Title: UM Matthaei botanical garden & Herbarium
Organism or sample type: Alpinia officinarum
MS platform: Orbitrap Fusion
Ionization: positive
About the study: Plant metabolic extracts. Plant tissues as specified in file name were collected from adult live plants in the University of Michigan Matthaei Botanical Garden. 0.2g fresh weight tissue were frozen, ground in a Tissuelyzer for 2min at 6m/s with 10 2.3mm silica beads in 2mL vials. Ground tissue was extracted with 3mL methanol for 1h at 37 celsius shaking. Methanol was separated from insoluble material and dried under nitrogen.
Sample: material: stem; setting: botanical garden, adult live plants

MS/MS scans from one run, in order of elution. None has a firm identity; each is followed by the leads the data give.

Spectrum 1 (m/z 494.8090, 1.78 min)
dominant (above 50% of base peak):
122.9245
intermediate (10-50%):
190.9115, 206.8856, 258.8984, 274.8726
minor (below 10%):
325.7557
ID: Likely inorganic or metal-containing ion. Estimated probability 0.80.

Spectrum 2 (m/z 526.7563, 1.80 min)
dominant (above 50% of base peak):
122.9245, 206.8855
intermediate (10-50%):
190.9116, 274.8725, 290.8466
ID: Likely inorganic or metal-containing ion. Estimated probability 0.80.

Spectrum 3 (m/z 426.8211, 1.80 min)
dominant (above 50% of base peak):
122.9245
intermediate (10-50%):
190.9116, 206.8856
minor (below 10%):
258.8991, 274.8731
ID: Likely inorganic or metal-containing ion. Estimated probability 0.80.

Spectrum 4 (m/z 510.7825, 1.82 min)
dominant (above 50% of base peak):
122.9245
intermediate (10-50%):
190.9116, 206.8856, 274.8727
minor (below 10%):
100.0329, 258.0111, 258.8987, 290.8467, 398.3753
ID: Likely inorganic or metal-containing ion. Estimated probability 0.80.

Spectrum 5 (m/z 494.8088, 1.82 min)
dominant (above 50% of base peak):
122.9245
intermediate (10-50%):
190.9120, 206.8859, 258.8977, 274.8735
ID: Likely inorganic or metal-containing ion. Estimated probability 0.80.

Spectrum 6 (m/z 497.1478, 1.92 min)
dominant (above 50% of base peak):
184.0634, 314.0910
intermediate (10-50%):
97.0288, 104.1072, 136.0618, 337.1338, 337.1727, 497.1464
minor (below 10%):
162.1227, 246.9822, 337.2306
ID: Tentative composition C17H30NaO15+. A better scan would help confirm this. Much of the strong signal is not assigned to this ion.

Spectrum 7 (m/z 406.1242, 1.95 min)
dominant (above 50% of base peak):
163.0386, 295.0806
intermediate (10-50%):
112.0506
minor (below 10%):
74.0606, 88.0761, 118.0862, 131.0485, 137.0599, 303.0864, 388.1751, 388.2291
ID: Tentative composition C18H20N3O8+. Likely class: Pyrimidine nucleosides. Estimated probability 0.63.
Fragment ions: m/z 112.0506 C4H6N3O+; m/z 163.0386 C9H7O3+; m/z 295.0806 C14H15O7+

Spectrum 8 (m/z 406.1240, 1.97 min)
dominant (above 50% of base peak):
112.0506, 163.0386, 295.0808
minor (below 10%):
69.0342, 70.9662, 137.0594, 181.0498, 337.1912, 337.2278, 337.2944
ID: Tentative composition C18H20N3O8+. Likely class: Pyrimidine nucleosides. Estimated probability 0.63.
Fragment ions: m/z 112.0506 C4H6N3O+; m/z 137.0594 C8H9O2+; m/z 163.0386 C9H7O3+; m/z 295.0808 C14H15O7+

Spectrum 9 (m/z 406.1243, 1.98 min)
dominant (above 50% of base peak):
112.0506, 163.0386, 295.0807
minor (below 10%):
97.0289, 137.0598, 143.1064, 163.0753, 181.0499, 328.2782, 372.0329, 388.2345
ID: Tentative composition C18H20N3O8+. Likely class: Pyrimidine nucleosides. Estimated probability 0.63.
Fragment ions: m/z 112.0506 C4H6N3O+; m/z 163.0386 C9H7O3+; m/z 295.0807 C14H15O7+

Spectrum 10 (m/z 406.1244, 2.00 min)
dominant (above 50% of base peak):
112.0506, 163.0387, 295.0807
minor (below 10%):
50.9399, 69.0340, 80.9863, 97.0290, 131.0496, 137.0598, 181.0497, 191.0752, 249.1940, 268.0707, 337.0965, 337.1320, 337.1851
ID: Tentative composition C18H20N3O8+. Likely class: Pyrimidine nucleosides. Estimated probability 0.63.
Fragment ions: m/z 112.0506 C4H6N3O+; m/z 137.0598 C8H9O2+; m/z 163.0387 C9H7O3+; m/z 295.0807 C14H15O7+

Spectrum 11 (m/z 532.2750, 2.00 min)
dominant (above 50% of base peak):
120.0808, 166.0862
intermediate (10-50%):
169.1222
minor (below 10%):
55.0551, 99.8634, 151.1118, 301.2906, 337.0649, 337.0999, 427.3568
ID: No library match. Ranked ion formulas (unconfirmed): C25H42NO11+ (score 0.77, explains 79%). The first would be C25H38O11 as [M+NH4]+. Under C25H42NO11+: peaks explained: 169.1222 C10H17O2+, 166.0862 C9H12NO2+.

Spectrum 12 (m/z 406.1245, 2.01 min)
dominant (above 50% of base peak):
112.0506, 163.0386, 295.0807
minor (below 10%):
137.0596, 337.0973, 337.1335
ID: Tentative composition C18H20N3O8+. Likely class: Pyrimidine nucleosides. Estimated probability 0.63.
Fragment ions: m/z 112.0506 C4H6N3O+; m/z 163.0386 C9H7O3+; m/z 295.0807 C14H15O7+

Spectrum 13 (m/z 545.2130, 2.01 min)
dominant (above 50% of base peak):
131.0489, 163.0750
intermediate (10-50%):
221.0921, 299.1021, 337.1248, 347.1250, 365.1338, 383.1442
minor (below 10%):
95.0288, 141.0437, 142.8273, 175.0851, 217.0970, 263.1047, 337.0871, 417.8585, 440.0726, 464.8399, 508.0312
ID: Ion C27H33N2O10+, likely [M+H]+ of C27H32N2O10; structure open. Estimated probability 0.89.
Fragment ions: m/z 131.0489 C9H7O+; m/z 163.0750 C10H11O2+; m/z 217.0970 C12H13N2O2+; m/z 221.0921 C11H13N2O3+; m/z 299.1021 C16H15N2O4+; m/z 337.0871 C11H17N2O10+; m/z 337.1248 C12H21N2O9+; m/z 347.1250 C17H19N2O6+; m/z 365.1338 C17H21N2O7+; m/z 383.1442 C17H23N2O8+

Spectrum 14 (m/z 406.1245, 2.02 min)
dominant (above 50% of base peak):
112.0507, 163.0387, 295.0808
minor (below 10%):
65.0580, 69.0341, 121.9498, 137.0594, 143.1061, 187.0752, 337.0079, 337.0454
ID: Tentative composition C18H20N3O8+. Likely class: Pyrimidine nucleosides. Estimated probability 0.63.
Fragment ions: m/z 112.0507 C4H6N3O+; m/z 137.0594 C8H9O2+; m/z 163.0387 C9H7O3+; m/z 295.0808 C14H15O7+

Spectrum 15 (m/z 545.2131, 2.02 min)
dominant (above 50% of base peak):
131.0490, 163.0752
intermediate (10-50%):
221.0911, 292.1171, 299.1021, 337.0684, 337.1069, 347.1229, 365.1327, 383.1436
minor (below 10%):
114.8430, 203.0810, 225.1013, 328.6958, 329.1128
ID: Ion C27H33N2O10+, likely [M+H]+ of C27H32N2O10; structure open. Estimated probability 0.89.
Fragment ions: m/z 131.0490 C9H7O+; m/z 163.0752 C10H11O2+; m/z 203.0810 C11H11N2O2+; m/z 221.0911 C11H13N2O3+; m/z 225.1013 C14H13N2O+; m/z 292.1171 C15H18NO5+; m/z 299.1021 C16H15N2O4+; m/z 329.1128 C17H17N2O5+; m/z 337.1069 C20H17O5+; m/z 347.1229 C17H19N2O6+; m/z 365.1327 C14H23NO10+•; m/z 383.1436 C17H23N2O8+

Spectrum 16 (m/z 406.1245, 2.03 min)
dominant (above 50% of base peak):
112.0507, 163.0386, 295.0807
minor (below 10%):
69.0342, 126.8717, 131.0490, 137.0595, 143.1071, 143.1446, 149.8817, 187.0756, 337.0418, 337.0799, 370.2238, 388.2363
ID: Tentative composition C18H20N3O8+. Likely class: Pyrimidine nucleosides. Estimated probability 0.63.
Fragment ions: m/z 112.0507 C4H6N3O+; m/z 137.0595 C8H9O2+; m/z 163.0386 C9H7O3+; m/z 295.0807 C14H15O7+
